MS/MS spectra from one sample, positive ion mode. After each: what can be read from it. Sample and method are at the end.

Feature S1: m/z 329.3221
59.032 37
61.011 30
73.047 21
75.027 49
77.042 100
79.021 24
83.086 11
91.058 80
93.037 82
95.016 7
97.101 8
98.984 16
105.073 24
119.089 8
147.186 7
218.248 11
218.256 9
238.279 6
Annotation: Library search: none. No confident formula. Fragments with one fitting formula: 97.101 C7H13+, 83.086 C6H11+. Retention time: 10 s.

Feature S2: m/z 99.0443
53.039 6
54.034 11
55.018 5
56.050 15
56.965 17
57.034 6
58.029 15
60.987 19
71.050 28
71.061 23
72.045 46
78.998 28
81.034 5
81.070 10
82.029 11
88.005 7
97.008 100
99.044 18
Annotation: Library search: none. No confident formula. Losses from the precursor: CO to 71.050. Fragments with one fitting formula: 71.050 C4H7O+, 58.029 C2H4NO+, 57.034 C3H5O+, 54.034 C3H4N+, 53.039 C4H5+. Retention time: 89 s.

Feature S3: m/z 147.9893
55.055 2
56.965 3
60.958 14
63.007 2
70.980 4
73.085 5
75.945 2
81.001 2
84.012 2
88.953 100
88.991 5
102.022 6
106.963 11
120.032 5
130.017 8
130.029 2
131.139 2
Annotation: Likely inorganic or metal-containing ion. Retention time: 99 s.

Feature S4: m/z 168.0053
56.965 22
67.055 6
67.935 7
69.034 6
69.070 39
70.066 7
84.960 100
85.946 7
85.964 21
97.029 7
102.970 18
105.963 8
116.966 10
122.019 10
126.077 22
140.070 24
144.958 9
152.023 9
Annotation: Ion formula probably C5H7KNO3+. This ion alone may not settle the call. Some main peaks are unassigned, so the spectrum may be mixed. Retention time: 131 s.

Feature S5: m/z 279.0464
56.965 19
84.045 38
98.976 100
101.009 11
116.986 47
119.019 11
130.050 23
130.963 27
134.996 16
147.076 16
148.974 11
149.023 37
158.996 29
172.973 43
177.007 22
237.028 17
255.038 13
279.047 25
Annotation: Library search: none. No confident formula. Retention time: 132 s.

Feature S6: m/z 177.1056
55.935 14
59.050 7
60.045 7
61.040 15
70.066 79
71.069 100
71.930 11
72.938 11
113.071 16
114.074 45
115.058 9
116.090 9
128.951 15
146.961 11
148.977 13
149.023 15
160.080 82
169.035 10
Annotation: Composition C6H14N3O3+; not identified further. The selected precursor is its M+1 isotope peak. Retention time: 138 s.

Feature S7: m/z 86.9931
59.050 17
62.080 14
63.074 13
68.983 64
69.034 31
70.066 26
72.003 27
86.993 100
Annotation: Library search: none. No confident formula. Losses from the precursor: H2O to 68.983. Retention time: 227 s.

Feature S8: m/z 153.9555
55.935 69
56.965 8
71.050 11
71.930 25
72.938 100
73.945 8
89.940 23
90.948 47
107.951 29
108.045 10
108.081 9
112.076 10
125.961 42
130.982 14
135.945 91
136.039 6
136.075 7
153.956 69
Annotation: Likely inorganic or metal-containing ion. Retention time: 232 s.

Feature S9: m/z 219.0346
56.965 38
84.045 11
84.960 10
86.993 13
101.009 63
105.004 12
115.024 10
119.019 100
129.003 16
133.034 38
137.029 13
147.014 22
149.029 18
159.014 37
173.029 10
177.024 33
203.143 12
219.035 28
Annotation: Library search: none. No confident formula. Losses from the precursor: C2H2O to 177.024, C2H4O2 to 159.014, C3H2O3 to 133.034, C5H8O4 to 86.993. Retention time: 232 s.

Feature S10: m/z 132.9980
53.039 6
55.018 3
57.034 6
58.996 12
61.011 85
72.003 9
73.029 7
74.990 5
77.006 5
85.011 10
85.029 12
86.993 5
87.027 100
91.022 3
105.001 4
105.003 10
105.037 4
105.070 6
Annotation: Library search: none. No confident formula. Losses from the precursor: CO to 105.003. Retention time: 233 s.

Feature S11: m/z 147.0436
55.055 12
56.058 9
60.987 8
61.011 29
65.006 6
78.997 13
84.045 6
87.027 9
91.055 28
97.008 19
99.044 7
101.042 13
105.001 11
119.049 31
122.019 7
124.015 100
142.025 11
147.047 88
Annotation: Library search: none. No confident formula. Losses from the precursor: CO to 119.049. Fragments with one fitting formula: 99.044 C5H7O2+, 91.055 C7H7+, 84.045 C4H6NO+, 55.055 C4H7+. Commonly read as 91.055 (benzyl or tropylium), though other structures fit. Retention time: 279 s.

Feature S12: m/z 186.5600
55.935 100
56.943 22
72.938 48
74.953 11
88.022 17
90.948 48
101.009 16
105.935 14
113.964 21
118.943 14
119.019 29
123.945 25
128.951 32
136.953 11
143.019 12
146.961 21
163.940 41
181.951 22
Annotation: Likely inorganic or metal-containing ion. Retention time: 375 s.

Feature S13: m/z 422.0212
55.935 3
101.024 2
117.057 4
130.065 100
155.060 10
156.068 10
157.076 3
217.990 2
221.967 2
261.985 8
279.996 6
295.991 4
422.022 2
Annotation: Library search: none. No confident formula. Fragments with one fitting formula: 130.065 C9H8N+. Commonly read as 130.065 (indole methylene), though other structures fit. Retention time: 401 s.

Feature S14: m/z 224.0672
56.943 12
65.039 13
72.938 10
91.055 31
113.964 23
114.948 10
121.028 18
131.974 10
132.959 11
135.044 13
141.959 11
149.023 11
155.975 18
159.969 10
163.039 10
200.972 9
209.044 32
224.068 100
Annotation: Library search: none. No confident formula. Fragments with one fitting formula: 91.055 C7H7+, 65.039 C5H5+. Commonly read as 91.055 (benzyl or tropylium), though other structures fit. Retention time: 403 s.

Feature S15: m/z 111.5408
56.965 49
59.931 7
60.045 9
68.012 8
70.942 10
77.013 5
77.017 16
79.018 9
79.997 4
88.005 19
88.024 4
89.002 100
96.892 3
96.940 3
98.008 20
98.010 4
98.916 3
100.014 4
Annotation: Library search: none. No confident formula. Retention time: 407 s.

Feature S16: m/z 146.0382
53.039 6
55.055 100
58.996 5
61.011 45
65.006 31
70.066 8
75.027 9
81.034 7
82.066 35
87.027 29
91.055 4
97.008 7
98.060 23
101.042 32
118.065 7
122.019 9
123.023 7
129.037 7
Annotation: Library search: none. No confident formula. Fragments with one fitting formula: 98.060 C5H8NO+, 82.066 C5H8N+, 81.034 C5H5O+, 70.066 C4H8N+, 55.055 C4H7+, 53.039 C4H5+. Retention time: 424 s.

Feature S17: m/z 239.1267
67.055 6 C5H7+
85.029 17 C4H5O2+
95.086 6 C7H11+
99.044 8 C5H7O2+
103.054 8 C8H7+
104.050 7
117.057 10
130.065 25
132.044 26
132.081 7
139.075 100 C8H11O2+
141.091 9 C8H13O2+ (loss of C5H6O2)
145.052 8
147.068 18
160.076 78
165.054 27 C9H9O3+ (loss of C4H10O)
182.057 8
197.081 25 C10H13O4+ (loss of C3H6)
Annotation: Ion C13H19O4+, likely [M+H]+ of C13H18O4; structure open. This scan alone may not settle the call. Retention time: 429 s.

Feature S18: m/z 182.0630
69.070 63 C5H9+
79.055 11 C6H7+
82.014 15
91.055 100 C7H7+ (loss of C2H5NOS)
95.049 9 C6H7O+ (loss of C3H5NS)
99.024 14
100.025 60
103.054 54 C8H7+ (loss of CH5NOS)
105.070 59 C8H9+ (loss of CH3NOS)
112.967 9
115.054 9 C9H7+ (loss of H5NOS)
118.035 27
127.055 42
130.065 64 C9H8N+ (loss of H4OS)
136.061 14
141.051 22
150.058 17
159.061 9
Annotation: Ion formula probably C9H12NOS+. This spectrum alone may not be enough to confirm it. Retention time: 434 s.
Possible structures for C9H11NOS [M+H]+ (probability): N-hydroxy-3-phenylpropanethioamide, ONC(=S)CCc1ccccc1 (0.35); not listed (0.65)

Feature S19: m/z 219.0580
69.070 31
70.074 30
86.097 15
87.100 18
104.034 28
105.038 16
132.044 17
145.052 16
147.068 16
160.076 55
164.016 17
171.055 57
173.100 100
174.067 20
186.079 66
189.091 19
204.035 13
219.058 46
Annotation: Ion C11H11N2OS+, likely [M+H]+ of C11H10N2OS; structure open. Retention time: 434 s.

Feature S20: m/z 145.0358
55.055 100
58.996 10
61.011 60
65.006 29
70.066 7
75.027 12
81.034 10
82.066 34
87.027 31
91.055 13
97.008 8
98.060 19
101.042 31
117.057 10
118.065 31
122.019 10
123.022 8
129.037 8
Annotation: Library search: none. No confident formula. Fragments with one fitting formula: 81.034 C5H5O+. Retention time: 467 s.

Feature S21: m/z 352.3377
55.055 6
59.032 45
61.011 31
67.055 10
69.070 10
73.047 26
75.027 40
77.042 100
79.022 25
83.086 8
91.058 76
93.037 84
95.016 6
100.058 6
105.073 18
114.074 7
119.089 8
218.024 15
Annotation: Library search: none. No confident formula. Fragments with one fitting formula: 83.086 C6H11+, 69.070 C5H9+, 67.055 C5H7+, 55.055 C4H7+. Retention time: 469 s.

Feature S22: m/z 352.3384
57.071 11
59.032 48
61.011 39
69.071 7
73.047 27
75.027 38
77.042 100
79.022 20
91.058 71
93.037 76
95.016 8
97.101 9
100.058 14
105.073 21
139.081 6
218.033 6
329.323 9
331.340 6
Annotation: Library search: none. No confident formula. Fragments with one fitting formula: 97.101 C7H13+, 69.071 C5H9+, 57.071 C4H9+. Retention time: 496 s.

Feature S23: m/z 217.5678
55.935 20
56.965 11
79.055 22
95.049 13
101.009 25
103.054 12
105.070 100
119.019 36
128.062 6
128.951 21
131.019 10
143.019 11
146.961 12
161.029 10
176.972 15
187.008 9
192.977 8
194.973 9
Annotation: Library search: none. No confident formula. Retention time: 496 s.

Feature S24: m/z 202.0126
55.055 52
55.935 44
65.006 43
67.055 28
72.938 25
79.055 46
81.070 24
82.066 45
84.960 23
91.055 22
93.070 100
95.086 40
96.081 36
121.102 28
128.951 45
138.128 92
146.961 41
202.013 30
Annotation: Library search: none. No confident formula. Retention time: 509 s.

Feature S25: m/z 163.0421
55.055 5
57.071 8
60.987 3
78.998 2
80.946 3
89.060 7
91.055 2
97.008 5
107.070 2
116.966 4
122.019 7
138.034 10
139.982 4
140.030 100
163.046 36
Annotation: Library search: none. No confident formula. Fragments with one fitting formula: 89.060 C4H9O2+, 57.071 C4H9+. Retention time: 556 s.

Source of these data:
Source: Arabidopsis thaliana
MS platform: Q Exactive
Preparation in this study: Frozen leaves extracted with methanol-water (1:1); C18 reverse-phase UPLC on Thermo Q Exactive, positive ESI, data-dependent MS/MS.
Time: 6 h after wounding
Extract: methanol-water (1:1)
Setting: far-red enriched light
Genotype: wild type (Col)
Treatment: wounding
Method: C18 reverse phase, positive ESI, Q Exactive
Material: leaves
Data set: Athaliana WT mutant 0-6h positive mode
